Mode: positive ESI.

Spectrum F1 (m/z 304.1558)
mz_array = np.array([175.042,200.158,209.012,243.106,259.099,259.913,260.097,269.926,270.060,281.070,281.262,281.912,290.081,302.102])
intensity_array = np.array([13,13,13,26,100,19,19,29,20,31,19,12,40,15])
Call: Ion formula probably C17H22NO4+. This scan alone may not settle the call. Some main peaks are unassigned, so the spectrum may be mixed. RT 3.3 min.

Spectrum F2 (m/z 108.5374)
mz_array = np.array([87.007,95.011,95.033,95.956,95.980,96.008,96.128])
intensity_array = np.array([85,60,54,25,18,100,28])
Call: No confident match or formula. RT 3.4 min.

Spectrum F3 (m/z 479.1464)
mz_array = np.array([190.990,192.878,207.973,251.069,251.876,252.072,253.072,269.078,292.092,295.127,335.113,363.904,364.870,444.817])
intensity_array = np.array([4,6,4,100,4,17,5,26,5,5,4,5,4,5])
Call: Ion formula probably C28H24NaO6+. This scan alone may not settle the call. RT 3.7 min.

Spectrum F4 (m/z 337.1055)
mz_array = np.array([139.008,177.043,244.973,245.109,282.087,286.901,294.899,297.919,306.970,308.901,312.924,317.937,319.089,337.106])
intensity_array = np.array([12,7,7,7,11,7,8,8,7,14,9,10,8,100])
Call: Ion formula probably C20H17O5+. This scan alone may not settle the call. RT 3.3 min.

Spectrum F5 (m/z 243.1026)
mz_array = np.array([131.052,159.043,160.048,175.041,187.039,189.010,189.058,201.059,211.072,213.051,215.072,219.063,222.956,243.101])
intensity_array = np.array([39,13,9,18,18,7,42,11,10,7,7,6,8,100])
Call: Composition C15H15O3+; not identified further. RT 3.6 min.

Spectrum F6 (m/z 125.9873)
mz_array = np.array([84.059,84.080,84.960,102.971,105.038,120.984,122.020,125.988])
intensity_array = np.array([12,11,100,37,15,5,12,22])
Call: Reads as calcium adduct ion (CaC3H4NO2+). RT 4.3 min.

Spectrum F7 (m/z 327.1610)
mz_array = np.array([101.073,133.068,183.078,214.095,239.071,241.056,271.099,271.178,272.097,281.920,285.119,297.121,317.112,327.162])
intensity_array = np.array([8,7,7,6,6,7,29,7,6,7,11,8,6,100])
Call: Ion formula probably C20H23O4+. This scan alone may not settle the call. RT 3.8 min.

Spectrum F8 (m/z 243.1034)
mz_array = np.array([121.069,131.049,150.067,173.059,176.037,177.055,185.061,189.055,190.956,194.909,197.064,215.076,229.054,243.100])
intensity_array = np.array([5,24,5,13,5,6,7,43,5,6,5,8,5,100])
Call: C15H15O3+; most likely C15H14O3 as [M+H]+. No structure assigned. RT 4.2 min.
Chance of each structure: Auraptenol, C=C(C)C(O)Cc1c(OC)ccc2ccc(=O)oc12 as [M+H-H2O]+, p=13%; 7-methoxy-8-[(1Z,3E)-penta-1,3-dienyl]chromen-2-one, CC=CC=Cc1c(OC)ccc2ccc(=O)oc12 as [M+H]+, p=3%; not listed, p=84%
Fragment ions: m/z 131.049 C9H7O+; m/z 173.059 C11H9O2+; m/z 177.055 C10H9O3+; m/z 185.061 C12H9O2+; m/z 189.055 C11H9O3+; m/z 243.100 C15H15O3+ (precursor)

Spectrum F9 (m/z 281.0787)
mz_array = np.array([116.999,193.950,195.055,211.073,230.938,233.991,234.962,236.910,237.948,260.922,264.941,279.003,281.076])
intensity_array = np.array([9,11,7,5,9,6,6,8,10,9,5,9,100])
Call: Composition C15H14NaO4+; not identified further. This ion alone may not settle the call. RT 4.3 min.

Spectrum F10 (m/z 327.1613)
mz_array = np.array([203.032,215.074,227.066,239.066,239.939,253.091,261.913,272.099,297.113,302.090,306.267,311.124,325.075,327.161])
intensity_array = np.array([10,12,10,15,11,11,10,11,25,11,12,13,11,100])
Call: Ion formula probably C20H23O4+. This scan alone may not settle the call. RT 3.8 min.

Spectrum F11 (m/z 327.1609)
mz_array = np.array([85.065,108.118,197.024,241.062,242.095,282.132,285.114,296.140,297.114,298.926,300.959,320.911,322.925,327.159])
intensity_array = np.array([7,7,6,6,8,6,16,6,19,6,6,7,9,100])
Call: Composition C20H23O4+; not identified further. This scan alone may not settle the call. RT 3.3 min.

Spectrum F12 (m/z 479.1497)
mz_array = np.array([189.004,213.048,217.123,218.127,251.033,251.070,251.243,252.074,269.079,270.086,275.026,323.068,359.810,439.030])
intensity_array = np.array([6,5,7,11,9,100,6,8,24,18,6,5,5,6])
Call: Ion formula probably C28H24NaO6+. The call may need more than this one scan. RT 4.3 min.
Fragment ions: m/z 217.123 C14H17O2+

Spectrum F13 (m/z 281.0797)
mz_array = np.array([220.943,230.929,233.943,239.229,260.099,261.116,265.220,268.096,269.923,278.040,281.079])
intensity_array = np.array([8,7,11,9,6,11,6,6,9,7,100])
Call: Composition C15H14NaO4+; not identified further. This ion alone may not settle the call. RT 3.3 min.

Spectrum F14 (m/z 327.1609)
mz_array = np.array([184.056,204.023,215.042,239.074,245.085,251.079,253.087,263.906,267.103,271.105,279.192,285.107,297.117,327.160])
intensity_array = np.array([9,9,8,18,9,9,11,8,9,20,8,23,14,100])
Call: Composition C20H23O4+; not identified further. This scan alone may not settle the call. RT 3.2 min.

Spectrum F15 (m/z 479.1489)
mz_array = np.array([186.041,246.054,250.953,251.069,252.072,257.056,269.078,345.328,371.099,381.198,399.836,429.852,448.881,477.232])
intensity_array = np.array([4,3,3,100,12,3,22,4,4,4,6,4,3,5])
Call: Composition C28H24NaO6+; not identified further. This scan alone may not settle the call. RT 3.7 min.

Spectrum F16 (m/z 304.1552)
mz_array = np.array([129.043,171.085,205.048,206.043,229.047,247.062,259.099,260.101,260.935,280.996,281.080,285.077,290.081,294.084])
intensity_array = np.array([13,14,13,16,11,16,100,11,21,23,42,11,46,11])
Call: Ion formula probably C17H22NO4+. This scan alone may not settle the call. Some main peaks are unassigned, so the spectrum may be mixed. RT 3.5 min.

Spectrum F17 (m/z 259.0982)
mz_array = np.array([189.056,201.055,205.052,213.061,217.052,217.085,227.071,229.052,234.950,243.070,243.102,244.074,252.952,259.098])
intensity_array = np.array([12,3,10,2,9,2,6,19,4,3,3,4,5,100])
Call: Composition C15H15O4+; not identified further. This scan alone may not settle the call. RT 4.2 min.

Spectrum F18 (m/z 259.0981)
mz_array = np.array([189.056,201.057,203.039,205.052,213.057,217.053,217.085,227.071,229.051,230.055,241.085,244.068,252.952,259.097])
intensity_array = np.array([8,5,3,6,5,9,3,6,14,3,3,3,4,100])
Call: Composition C15H15O4+; not identified further. This scan alone may not settle the call. RT 3.6 min.

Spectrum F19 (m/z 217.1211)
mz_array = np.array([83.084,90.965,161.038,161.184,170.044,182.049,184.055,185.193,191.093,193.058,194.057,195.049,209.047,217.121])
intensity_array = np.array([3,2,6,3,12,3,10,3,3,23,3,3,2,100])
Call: Ion formula probably C12H18NaO2+. This ion alone may not settle the call. RT 4.3 min.

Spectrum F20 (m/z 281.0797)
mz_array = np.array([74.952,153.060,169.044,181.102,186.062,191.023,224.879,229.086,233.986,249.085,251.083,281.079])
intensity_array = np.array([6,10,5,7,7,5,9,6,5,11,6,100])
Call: Ion formula probably C15H14NaO4+. This ion alone may not settle the call. RT 3.2 min.

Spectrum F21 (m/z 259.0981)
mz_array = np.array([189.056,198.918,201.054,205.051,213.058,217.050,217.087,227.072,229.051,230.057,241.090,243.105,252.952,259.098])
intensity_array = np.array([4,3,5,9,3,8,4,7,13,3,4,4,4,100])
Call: C15H15O4+; most likely C15H14O4 as [M+H]+. No structure assigned. RT 4.2 min.
Chance of each structure for C15H14O4 [M+H]+: Xanthoxyletin, COc1c2c(cc3oc(=O)ccc13)OC(C)(C)C=C2, p=24%; 5-Methoxyseselin, COc1cc2c(c3oc(=O)ccc13)C=CC(C)(C)O2, p=7%; not listed, p=69%
Fragment ions: m/z 189.056 C11H9O3+; m/z 201.054 C12H9O3+; m/z 205.051 C11H9O4+; m/z 217.050 C12H9O4+; m/z 217.087 C13H13O3+; m/z 227.072 C14H11O3+; m/z 229.051 C13H9O4+; m/z 259.098 C15H15O4+ (precursor)

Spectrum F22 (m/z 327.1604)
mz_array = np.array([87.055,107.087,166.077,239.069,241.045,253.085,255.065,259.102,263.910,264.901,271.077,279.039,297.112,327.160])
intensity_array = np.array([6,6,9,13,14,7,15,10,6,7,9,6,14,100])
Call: Ion formula probably C20H23O4+. RT 3.9 min.

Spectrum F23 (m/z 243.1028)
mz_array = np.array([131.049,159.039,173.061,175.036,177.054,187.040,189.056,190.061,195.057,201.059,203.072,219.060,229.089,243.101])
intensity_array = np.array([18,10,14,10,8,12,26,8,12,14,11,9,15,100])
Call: Composition C15H15O3+; not identified further. RT 3.6 min.

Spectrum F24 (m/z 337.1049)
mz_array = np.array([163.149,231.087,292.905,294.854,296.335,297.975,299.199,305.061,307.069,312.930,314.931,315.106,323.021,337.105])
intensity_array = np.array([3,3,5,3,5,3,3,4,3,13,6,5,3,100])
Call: Ion formula probably C18H18NaO5+. This scan alone may not settle the call. RT 3.9 min.

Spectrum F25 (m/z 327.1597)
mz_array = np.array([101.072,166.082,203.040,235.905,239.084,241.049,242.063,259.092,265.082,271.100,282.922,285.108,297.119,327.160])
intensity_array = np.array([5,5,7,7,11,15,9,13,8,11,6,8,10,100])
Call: Ion formula probably C20H23O4+. This scan alone may not settle the call. RT 3.3 min.

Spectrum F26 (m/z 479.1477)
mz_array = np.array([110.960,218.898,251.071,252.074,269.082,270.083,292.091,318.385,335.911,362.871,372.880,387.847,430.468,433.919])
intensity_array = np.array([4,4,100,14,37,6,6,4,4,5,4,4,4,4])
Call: Composition C28H24NaO6+; not identified further. This scan alone may not settle the call. RT 3.7 min.
Fragment ions: m/z 251.071 C16H11O3+; m/z 269.082 C16H13O4+

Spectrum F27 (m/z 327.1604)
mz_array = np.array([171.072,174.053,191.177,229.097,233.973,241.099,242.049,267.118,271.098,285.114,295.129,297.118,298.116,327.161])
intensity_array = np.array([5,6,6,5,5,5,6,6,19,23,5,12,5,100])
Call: Ion formula probably C20H23O4+. This scan alone may not settle the call. RT 4.3 min.

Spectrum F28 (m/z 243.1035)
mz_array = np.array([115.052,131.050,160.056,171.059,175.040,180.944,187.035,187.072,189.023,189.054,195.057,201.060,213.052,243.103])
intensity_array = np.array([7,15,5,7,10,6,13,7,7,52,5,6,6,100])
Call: Ion formula probably C15H15O3+. RT 4.2 min.
Fragment ions: m/z 131.050 C9H7O+; m/z 175.040 C10H7O3+; m/z 189.054 C11H9O3+; m/z 243.103 C15H15O3+ (precursor)

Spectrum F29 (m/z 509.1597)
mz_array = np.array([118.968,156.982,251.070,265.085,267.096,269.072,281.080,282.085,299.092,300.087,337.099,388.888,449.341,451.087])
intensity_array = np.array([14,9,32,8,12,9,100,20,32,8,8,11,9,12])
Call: Candidate ion formulas, none certain: C19H29N2O14+ 0.09. RT 4.1 min.

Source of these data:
MS platform: maXis 4G
Run details: run type: blank
Data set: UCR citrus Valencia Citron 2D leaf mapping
